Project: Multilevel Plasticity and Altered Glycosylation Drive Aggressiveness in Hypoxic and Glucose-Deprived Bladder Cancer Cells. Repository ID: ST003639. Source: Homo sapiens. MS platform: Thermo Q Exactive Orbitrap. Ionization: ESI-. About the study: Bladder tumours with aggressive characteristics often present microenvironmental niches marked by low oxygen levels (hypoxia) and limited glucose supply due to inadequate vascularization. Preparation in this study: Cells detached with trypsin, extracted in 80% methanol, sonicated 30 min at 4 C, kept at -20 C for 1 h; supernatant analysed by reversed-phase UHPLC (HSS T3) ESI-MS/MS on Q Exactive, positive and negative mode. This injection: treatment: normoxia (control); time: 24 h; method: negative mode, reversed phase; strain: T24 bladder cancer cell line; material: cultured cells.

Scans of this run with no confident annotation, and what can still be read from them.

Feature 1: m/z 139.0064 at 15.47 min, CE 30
medium [5-20%] | 94.980 [CH3O3S- (C2H4O lost)] / 97.930
large [20-100%] | 96.959 [HO4S- (C3H6 lost)] / 139.007 [C3H7O4S- precursor]
Interpretation: C3H7O4S-; most likely C3H8O4S as [M-H]-. No structure assigned. (p = 0.85).
Possible structures for C3H8O4S [M-H]- (probability): propan-2-yl hydrogen sulfate, CC(C)OS(=O)(=O)O: 24%; propyl hydrogen sulfate, CCCOS(=O)(=O)O: 21%; 2-hydroxypropane-1-sulfonic acid, CC(O)CS(=O)(=O)O: 5%; something else: 50%

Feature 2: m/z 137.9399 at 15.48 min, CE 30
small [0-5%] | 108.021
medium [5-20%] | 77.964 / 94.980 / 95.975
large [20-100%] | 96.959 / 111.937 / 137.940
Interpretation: Reads as inorganic or metal-containing ion. (p = 0.80)

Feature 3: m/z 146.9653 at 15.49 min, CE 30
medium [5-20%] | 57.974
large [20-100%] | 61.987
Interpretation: Reads as inorganic or metal-containing ion. A better scan would help confirm this. (p = 0.78)

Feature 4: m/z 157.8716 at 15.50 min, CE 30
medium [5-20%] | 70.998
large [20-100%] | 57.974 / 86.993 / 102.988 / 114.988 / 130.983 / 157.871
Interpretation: Reads as inorganic or metal-containing ion. (p = 0.80) The spectrum may be mixed.

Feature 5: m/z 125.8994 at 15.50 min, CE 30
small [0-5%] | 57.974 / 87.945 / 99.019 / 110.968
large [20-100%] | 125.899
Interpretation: Reads as inorganic or metal-containing ion. (p = 0.65) The spectrum may be mixed.

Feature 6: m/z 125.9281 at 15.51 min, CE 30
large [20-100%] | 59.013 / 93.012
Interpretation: Reads as inorganic or metal-containing ion. A better scan would help confirm this. (p = 0.71)

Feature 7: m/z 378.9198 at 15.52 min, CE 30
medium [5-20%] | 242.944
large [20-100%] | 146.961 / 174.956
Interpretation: Reads as inorganic or metal-containing ion. (p = 0.80)

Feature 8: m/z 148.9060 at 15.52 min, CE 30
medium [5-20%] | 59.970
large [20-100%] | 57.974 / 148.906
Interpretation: Reads as inorganic or metal-containing ion. A better scan would help confirm this. (p = 0.78)
